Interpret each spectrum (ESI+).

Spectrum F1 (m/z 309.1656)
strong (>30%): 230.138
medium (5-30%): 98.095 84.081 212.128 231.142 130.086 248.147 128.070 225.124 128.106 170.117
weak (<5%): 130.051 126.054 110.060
[M+H]+ of C12H24N2O7, probably fructosyl-lysine, NC(CCCCNCC(=O)C(O)C(O)C(O)CO)C(=O)O. Likely class: Carboxylic acids and derivatives. This scan alone may not settle the call. Estimated probability 0.73. tR 13 s.
Peaks: 84.081 C5H10N+ | 98.095 C6H12N+ | 110.060 C6H8NO+ (loss of C6H17NO6) | 126.054 C6H8NO2+ (loss of C6H17NO5) | 128.070 C6H10NO2+ (loss of C6H15NO5) | 128.106 C7H14NO+ (loss of C5H11NO6) | 130.086 C6H12NO2+ (loss of C6H13NO5) | 170.117 C9H16NO2+ (loss of C3H9NO5) | 212.128 C11H18NO3+ (loss of CH7NO4) | 230.138 C11H20NO4+ (loss of CH5NO3)
Structure candidates for C12H24N2O7 [M+H]+, most likely first: 73% fructosyl-lysine, NC(CCCCNCC(=O)C(O)C(O)C(O)CO)C(=O)O | 27% something else

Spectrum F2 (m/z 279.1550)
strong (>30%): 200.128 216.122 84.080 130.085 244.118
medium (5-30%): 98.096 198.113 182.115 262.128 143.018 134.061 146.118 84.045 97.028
Ion formula probably C11H23N2O6+. Likely class: Carboxylic acids and derivatives. Estimated probability 0.80. tR 13 s.
Peaks: 84.045 C4H6NO+ (loss of C7H17NO5) | 84.080 C5H10N+ (loss of C6H13NO6) | 97.028 C5H5O2+ (loss of C6H18N2O4) | 98.096 C6H12N+ (loss of C5H11NO6) | 130.085 C6H12NO2+ (loss of C5H11NO4) | 146.118 C7H16NO2+ (loss of C4H7NO4) | 198.113 C10H16NO3+ (loss of CH7NO3) | 200.128 C10H18NO3+ (loss of CH5NO3) | 216.122 C10H18NO4+ (loss of CH5NO2) | 262.128 C11H20NO6+ (loss of NH3)

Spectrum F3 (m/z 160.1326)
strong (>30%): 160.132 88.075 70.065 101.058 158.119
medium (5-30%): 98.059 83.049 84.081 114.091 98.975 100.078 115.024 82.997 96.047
Ion formula probably C8H18NO2+. Estimated probability 0.71. tR 15 s.
Peaks: 70.065 C4H8N+ (loss of C4H10O2) | 83.049 C5H7O+ (loss of C3H11NO) | 84.081 C5H10N+ (loss of C3H8O2) | 88.075 C4H10NO+ (loss of C4H8O) | 98.059 C5H8NO+ (loss of C3H10O) | 114.091 C6H12NO+ (loss of C2H6O) | 160.132 precursor

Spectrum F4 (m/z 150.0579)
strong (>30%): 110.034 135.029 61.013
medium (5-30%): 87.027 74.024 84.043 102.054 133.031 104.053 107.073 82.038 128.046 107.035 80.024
The ion is C5H12NO2S+. Much of the strong signal is not assigned to this ion. tR 17 s.

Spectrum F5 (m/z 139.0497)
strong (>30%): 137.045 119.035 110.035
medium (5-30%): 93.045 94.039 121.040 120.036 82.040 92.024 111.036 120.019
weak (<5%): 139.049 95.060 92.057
The ion is C6H7N2O2+. This scan alone may not settle the call. Much of the strong signal is not assigned to this ion. tR 18 s.

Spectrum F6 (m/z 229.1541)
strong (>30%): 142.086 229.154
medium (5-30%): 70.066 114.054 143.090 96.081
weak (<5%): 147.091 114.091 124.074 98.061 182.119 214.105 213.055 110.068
The ion is C11H21N2O3+. This scan alone may not settle the call. Estimated probability 0.96. tR 23 s.
Peaks: 96.081 C6H10N+ (loss of C5H11NO3) | 114.054 C5H8NO2+ (loss of C6H13NO) | 142.086 C7H12NO2+ (loss of C4H9NO) | 147.091 C9H11N2+ (loss of C2H10O3) | 229.154 precursor
Structure candidates for C11H20N2O3 [M]+, most likely first: 25% Tmap, CC(C(=O)N1CCCC1C(=O)[O-])[N+](C)(C)C | 75% something else

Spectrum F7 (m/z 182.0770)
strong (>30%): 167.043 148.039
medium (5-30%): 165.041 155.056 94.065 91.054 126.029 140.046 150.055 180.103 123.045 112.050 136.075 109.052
No formula scored well. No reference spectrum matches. tR 23 s.

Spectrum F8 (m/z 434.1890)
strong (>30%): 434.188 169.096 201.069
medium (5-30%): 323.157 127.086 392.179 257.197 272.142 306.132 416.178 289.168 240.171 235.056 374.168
Ion C17H32N5O4S2+, likely [M+H]+ of C17H31N5O4S2; structure open. Likely class: Carboxylic acids and derivatives. Estimated probability 0.84. tR 24 s.
Peaks: 127.086 C6H11N2O+ | 169.096 C8H13N2O2+ | 240.171 C12H22N3O2+ (loss of C5H10N2O2S2) | 257.197 C12H25N4O2+ (loss of C5H7NO2S2) | 272.142 C12H22N3O2S+ (loss of C5H10N2O2S) | 289.168 C12H25N4O2S+ (loss of C5H7NO2S) | 416.178 C17H30N5O3S2+ (loss of H2O) | 434.188 precursor

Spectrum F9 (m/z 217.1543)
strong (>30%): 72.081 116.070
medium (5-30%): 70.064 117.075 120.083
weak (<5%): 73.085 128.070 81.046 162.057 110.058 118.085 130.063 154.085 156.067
Ion C10H21N2O3+, likely [M+H]+ of C10H20N2O3; structure open. Likely class: Carboxylic acids and derivatives. This scan alone may not settle the call. Estimated probability 0.92. tR 25 s.
Peaks: 70.064 C4H8N+ (loss of C6H13NO3) | 72.081 C4H10N+ (loss of C6H11NO3) | 116.070 C5H10NO2+ (loss of C5H11NO)

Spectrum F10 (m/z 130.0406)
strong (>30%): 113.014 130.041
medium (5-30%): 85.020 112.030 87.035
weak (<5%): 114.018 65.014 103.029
[M+H]+ of C4H4FN3O, probably 5-Fluorocytosine, Nc1[nH]c(=O)ncc1F. Likely class: Diazines. Estimated probability 0.74. tR 33 s.
Peaks: 85.020 C3H2FN2+ (loss of CH3NO) | 87.035 C3H4FN2+ (loss of HNCO) | 112.030 C4H3FN3+ (loss of H2O) | 113.014 C4H2FN2O+ (loss of NH3) | 130.041 precursor
Structure candidates for C4H4FN3O [M+H]+, most likely first: 74% 5-Fluorocytosine, Nc1[nH]c(=O)ncc1F | 26% something else

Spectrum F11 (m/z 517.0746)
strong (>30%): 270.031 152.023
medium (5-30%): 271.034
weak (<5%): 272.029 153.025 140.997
Ion formula probably C16H20F2N6NaO6S2+. Likely class: Nucleoside and nucleotide analogues. Estimated probability 0.90. tR 35 s.

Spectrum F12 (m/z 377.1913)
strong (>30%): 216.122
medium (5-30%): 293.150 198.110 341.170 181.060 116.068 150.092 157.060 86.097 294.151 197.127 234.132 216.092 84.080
Ion C16H29N2O8+, likely [M+H]+ of C16H28N2O8; structure open. Likely class: Carboxylic acids and derivatives. Estimated probability 0.87. tR 39 s.
Peaks: 84.080 C5H10N+ | 86.097 C5H12N+ | 150.092 C9H12NO+ | 157.060 C6H9N2O3+ | 181.060 C8H9N2O3+ (loss of C8H20O5) | 197.127 C10H17N2O2+ (loss of C6H12O6) | 216.122 C10H18NO4+ (loss of C6H11NO4) | 293.150 C15H21N2O4+ (loss of CH8O4) | 341.170 C16H25N2O6+ (loss of 2 H2O)
Structure candidates for C16H28N2O8 [M+H]+, most likely first: 12% CC(C)C(NCC(=O)C(O)C(O)C(O)CO)C(=O)N1CCCC1C(=O)O (in silico) | 88% something else

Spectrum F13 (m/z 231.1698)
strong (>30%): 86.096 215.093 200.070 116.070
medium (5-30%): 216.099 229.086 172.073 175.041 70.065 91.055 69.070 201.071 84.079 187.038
The ion is C11H23N2O3+. This scan alone may not settle the call. tR 40 s.

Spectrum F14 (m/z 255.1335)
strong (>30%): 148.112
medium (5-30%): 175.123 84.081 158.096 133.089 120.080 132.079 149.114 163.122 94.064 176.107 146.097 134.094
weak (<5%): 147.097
Ion C12H19N2O4+, likely [M+H]+ of C12H18N2O4; structure open. Estimated probability 0.90. tR 40 s.
Peaks: 84.081 C5H10N+ (loss of C7H9NO4) | 94.064 C6H8N+ (loss of C6H11NO4) | 120.080 C8H10N+ (loss of C4H9NO4) | 133.089 C9H11N+• | 148.112 C10H14N+ (loss of C2H5NO4) | 158.096 C11H12N+ (loss of CH7NO4) | 163.122 C10H15N2+ (loss of C2H4O4) | 175.123 C11H15N2+ (loss of CH4O4) | 176.107 C11H14NO+ (loss of CH5NO3)
Structure candidates for C12H18N2O4 [M+H]+, most likely first: 30% pyrraline, NC(CCCCn1c(C=O)ccc1CO)C(=O)O | 70% something else

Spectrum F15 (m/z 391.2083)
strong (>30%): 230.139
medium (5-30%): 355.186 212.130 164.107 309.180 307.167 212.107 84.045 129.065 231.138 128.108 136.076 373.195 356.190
Ion C17H31N2O8+, likely [M+H]+ of C17H30N2O8; structure open. Likely class: Carboxylic acids and derivatives. Estimated probability 0.82. tR 52 s.
Peaks: 84.045 C4H6NO+ | 128.108 C7H14NO+ | 129.065 C5H9N2O2+ | 136.076 C8H10NO+ | 164.107 C10H14NO+ | 212.107 C14H14NO+ (loss of C3H17NO7) | 212.130 C14H16N2+• | 230.139 C11H20NO4+ (loss of C6H11NO4) | 231.138 C15H19O2+ (loss of C2H12N2O6) | 309.180 C16H25N2O4+ (loss of CH6O4) | 355.186 C17H27N2O6+ (loss of 2 H2O) | 373.195 C17H29N2O7+ (loss of H2O)
Structure candidates for C17H30N2O8 [M+H]+, most likely first: 15% CC(C)CC(NCC(=O)C(O)C(O)C(O)CO)C(=O)N1CCCC1C(=O)O (in silico) | 85% something else

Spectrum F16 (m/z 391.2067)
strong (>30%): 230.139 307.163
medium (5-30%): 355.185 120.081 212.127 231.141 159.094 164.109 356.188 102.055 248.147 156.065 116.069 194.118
Ion C17H31N2O8+, likely [M+H]+ of C17H30N2O8; structure open. Likely class: Carboxylic acids and derivatives. Estimated probability 0.90. tR 84 s.
Peaks: 102.055 C4H8NO2+ | 120.081 C8H10N+ | 156.065 C7H10NO3+ | 212.127 C11H18NO3+ (loss of C6H13NO5) | 230.139 C11H20NO4+ (loss of C6H11NO4) | 307.163 C16H23N2O4+ (loss of CH8O4) | 355.185 C17H27N2O6+ (loss of 2 H2O)
Structure candidates for C17H30N2O8 [M+H]+, most likely first: 17% CC(C)CC(NCC(=O)C(O)C(O)C(O)CO)C(=O)N1CCCC1C(=O)O (in silico) | 3% CCC(C)C(NCC(=O)C(O)C(O)C(O)CO)C(=O)N1CCCC1C(=O)O (in silico) | 80% something else

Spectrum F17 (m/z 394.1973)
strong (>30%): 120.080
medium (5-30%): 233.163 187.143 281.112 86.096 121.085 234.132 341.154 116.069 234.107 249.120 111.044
Ion C19H28N3O6+, likely [M+H]+ of C19H27N3O6; structure open. Estimated probability 0.96. tR 142 s.
Peaks: 86.096 C5H12N+ | 111.044 C6H7O2+ | 120.080 C8H10N+ | 187.143 C9H19N2O2+ | 233.163 C14H21N2O+ (loss of C5H7NO5) | 234.107 C8H16N3O5+ (loss of C11H12O) | 234.132 C10H20NO5+ (loss of C9H8N2O) | 281.112 C13H17N2O5+ (loss of C6H11NO)
Structure candidates for C19H27N3O6 [M+H]+, most likely first: 18% Leu-Phe-Asp, CC(C)CC(N)C(=O)NC(Cc1ccccc1)C(=O)NC(CC(=O)O)C(=O)O | 5% Ile-Phe-Asp, CCC(C)C(N)C(=O)NC(Cc1ccccc1)C(=O)NC(CC(=O)O)C(=O)O | 77% something else

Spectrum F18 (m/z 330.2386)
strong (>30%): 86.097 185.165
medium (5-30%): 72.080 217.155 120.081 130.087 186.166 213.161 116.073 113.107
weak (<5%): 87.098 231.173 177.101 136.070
Ion C16H32N3O4+, likely [M+H]+ of C16H31N3O4; structure open. Estimated probability 0.98. tR 160 s.
Peaks: 72.080 C4H10N+ | 86.097 C5H12N+ | 113.107 C6H13N2+ | 120.081 C8H10N+ | 177.101 C10H13N2O+ (loss of C6H19NO3) | 185.165 C10H21N2O+ (loss of C6H11NO3)
Structure candidates for C16H31N3O4 [M+H]+, most likely first: 11% Leu-Val-Val, CC(C)CC(N)C(=O)NC(C(=O)NC(C(=O)O)C(C)C)C(C)C | 5% Ile-Val-Val, CCC(C)C(N)C(=O)NC(C(=O)NC(C(=O)O)C(C)C)C(C)C | 5% Val-Ile-Val, CCC(C)C(NC(=O)C(N)C(C)C)C(=O)NC(C(=O)O)C(C)C | 3% Val-Leu-Val, CC(C)CC(NC(=O)C(N)C(C)C)C(=O)NC(C(=O)O)C(C)C | 76% something else

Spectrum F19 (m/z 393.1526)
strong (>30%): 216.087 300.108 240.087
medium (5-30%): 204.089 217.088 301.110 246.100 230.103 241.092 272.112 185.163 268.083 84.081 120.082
Tentatively COC(=O)NC(C(=O)OC)C(O)Cc1c(C)nc2n(C)c3nc[nH]c3c(=O)n12 (C16H20N6O6, [M+H]+). Likely class: Carboxylic acids and derivatives. Estimated probability 0.65. tR 165 s.
Peaks: 84.081 C5H10N+ | 204.089 C11H12N2O2+• | 230.103 C11H12N5O+ (loss of C5H9NO5) | 268.083 C13H10N5O2+ (loss of C3H11NO4) | 300.108 C14H14N5O3+ (loss of C2H7NO3)
Structure candidates for C16H20N6O6 [M+H]+, most likely first: 65% COC(=O)NC(C(=O)OC)C(O)Cc1c(C)nc2n(C)c3nc[nH]c3c(=O)n12 | 3% COC(=O)NC(CC(O)c1c(C)nc2n(C)c3nc[nH]c3c(=O)n12)C(=O)OC (in silico) | 32% something else

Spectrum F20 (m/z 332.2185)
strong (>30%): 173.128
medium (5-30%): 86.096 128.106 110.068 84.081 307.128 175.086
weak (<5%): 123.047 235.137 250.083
Tentatively Ser-Ile-Leu, CCC(C)C(NC(=O)C(N)CO)C(=O)NC(CC(C)C)C(=O)O or a related isomer (C15H29N3O5, [M+H]+). Likely class: Carboxylic acids and derivatives. Estimated probability 0.51. tR 172 s.
Peaks: 84.081 C5H10N+ | 86.096 C5H12N+ | 128.106 C7H14NO+ | 173.128 C8H17N2O2+ (loss of C7H13NO3) | 175.086 C10H11N2O+ (loss of C5H19NO4)
Structure candidates for C15H29N3O5 [M+H]+, most likely first: 16% Ser-Ile-Ile, CCC(C)C(NC(=O)C(NC(=O)C(N)CO)C(C)CC)C(=O)O | 10% Ser-Ile-Leu, CCC(C)C(NC(=O)C(N)CO)C(=O)NC(CC(C)C)C(=O)O | 4% Ser-Leu-Leu, CC(C)CC(NC(=O)C(CC(C)C)NC(=O)C(N)CO)C(=O)O | 4% Ser-Leu-Ile, CCC(C)C(NC(=O)C(CC(C)C)NC(=O)C(N)CO)C(=O)O | 66% something else

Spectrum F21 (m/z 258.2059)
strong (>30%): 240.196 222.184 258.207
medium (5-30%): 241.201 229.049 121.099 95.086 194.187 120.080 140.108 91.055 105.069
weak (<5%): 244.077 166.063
Ion C14H28NO3+, likely [M+H]+ of C14H27NO3; structure open. This scan alone may not settle the call. Estimated probability 0.80. tR 173 s.
Peaks: 105.069 C8H9+ (loss of C6H19NO3) | 120.080 C8H10N+ (loss of C6H18O3) | 222.184 C14H24NO+ (loss of 2 H2O) | 240.196 C14H26NO2+ (loss of H2O) | 258.207 precursor
Structure candidates for C14H27NO3 [M+H]+, most likely first: 23% CC1NC(CCCCCCCC(=O)O)CCC1O | 77% something else

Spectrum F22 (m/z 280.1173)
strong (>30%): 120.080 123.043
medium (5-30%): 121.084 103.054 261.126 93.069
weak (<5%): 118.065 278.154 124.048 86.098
Ion C14H18NO5+, likely [M+H]+ of C14H17NO5; structure open. Likely class: Carboxylic acids and derivatives. Estimated probability 0.72. tR 174 s.
Peaks: 93.069 C7H9+ (loss of C7H9NO5) | 103.054 C8H7+ (loss of C6H11NO5) | 118.065 C8H8N+ (loss of C6H10O5) | 120.080 C8H10N+ (loss of C6H8O5) | 123.043 C7H7O2+ (loss of C7H11NO3)
Structure candidates for C14H17NO5 [M+H]+, most likely first: 22% 5-[[(1S)-1-carboxy-2-phenylethyl]amino]-5-oxopentanoic acid, O=C(O)CCCC(=O)NC(Cc1ccccc1)C(=O)O | 78% something else

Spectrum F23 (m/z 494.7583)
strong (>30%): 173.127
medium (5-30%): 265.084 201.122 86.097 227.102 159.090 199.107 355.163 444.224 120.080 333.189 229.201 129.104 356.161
Small ions: 159.090 C10H11N2+, 86.097 C5H12N+. Possible markers: 159.090 (tryptophan immonium), 86.097 (leucine or isoleucine immonium). No formula scored well. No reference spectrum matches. tR 178 s.

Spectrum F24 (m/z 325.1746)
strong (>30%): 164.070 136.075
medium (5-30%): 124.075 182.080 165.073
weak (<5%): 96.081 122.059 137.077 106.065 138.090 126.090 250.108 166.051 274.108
Ion formula probably C16H25N2O5+. This spectrum alone may not be enough to confirm it. Estimated probability 0.52. tR 185 s.
Peaks: 124.075 C7H10NO+ | 136.075 C8H10NO+ (loss of C8H15NO4) | 164.070 C9H10NO2+ (loss of C7H15NO3) | 182.080 C9H12NO3+ (loss of C7H13NO2)

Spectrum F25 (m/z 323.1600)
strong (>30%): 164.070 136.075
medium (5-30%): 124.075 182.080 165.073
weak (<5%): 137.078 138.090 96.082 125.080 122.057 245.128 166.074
Ion formula probably C16H23N2O5+. Estimated probability 0.51. tR 186 s.
Peaks: 124.075 C7H10NO+ (loss of C9H13NO4) | 136.075 C8H10NO+ (loss of C8H13NO4) | 164.070 C9H10NO2+ (loss of C7H13NO3) | 182.080 C9H12NO3+ (loss of C7H11NO2)

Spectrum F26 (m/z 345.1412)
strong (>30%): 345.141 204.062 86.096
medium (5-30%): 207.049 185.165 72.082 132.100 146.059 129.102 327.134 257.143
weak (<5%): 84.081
Ion formula probably C13H21N4O7+. May be an in-source fragment. Estimated probability 0.53. tR 186 s.
Peaks: 84.081 C5H10N+ | 86.096 C5H12N+ | 129.102 C6H13N2O+ | 146.059 C7H6N4+• | 185.165 C10H21N2O+ (loss of C3N2O6) | 207.049 C7H11O7+ (loss of C6H10N4) | 345.141 precursor

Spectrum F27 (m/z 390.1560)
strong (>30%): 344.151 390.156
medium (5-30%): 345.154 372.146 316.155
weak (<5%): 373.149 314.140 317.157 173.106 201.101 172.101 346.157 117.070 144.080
Losses from the precursor: H2O to 372.146, CH2O2 to 344.151, C2H2O3 to 316.155. Ranked ion formulas (unconfirmed): C19H25N3O4P+ (76% of fragment height); C20H25ClN3O3+ (76% of fragment height). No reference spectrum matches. tR 198 s.

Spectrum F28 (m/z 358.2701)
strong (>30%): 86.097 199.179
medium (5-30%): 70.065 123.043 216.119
Ion C18H36N3O4+, likely [M+H]+ of C18H35N3O4; structure open. This scan alone may not settle the call. Estimated probability 0.91. tR 204 s.
Peaks: 70.065 C4H8N+ | 86.097 C5H12N+ | 123.043 C7H7O2+
Structure candidates for C18H35N3O4 [M+H]+, most likely first: 12% Leu-leu-leu, CC(C)CC(N)C(=O)NC(CC(C)C)C(=O)NC(CC(C)C)C(=O)O | 3% Leu-Leu-Ile, CCC(C)C(NC(=O)C(CC(C)C)NC(=O)C(N)CC(C)C)C(=O)O | 3% Ile-Ile-Ile, CCC(C)C(N)C(=O)NC(C(=O)NC(C(=O)O)C(C)CC)C(C)CC | 82% something else

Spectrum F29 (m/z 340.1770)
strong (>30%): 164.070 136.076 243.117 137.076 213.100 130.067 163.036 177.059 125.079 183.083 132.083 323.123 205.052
Ion formula probably C14H30NO6S+. This scan alone may not settle the call. Estimated probability 0.69. tR 207 s.
Peaks: 130.067 C6H12NS+ | 132.083 C6H14NS+ | 136.076 C8H10NO+ | 164.070 C9H10NO2+ (loss of C5H20O4S) | 177.059 C10H11NS+• | 183.083 C10H15OS+ (loss of C4H15NO5)

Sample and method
Species: Homo sapiens
Acquired on: maXis
Study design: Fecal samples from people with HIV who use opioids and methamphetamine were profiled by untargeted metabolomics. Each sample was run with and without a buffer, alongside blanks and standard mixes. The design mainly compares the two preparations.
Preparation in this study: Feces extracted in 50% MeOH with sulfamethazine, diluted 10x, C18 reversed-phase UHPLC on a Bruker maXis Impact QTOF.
Treatment: no buffer
Method: C18 RP-UHPLC, Bruker maXis Impact
Material: feces
Extract: 50% methanol
Clinical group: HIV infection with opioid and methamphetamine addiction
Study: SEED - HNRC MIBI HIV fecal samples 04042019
Tags: CMI, SEED, HIV, fecal, Human
Repository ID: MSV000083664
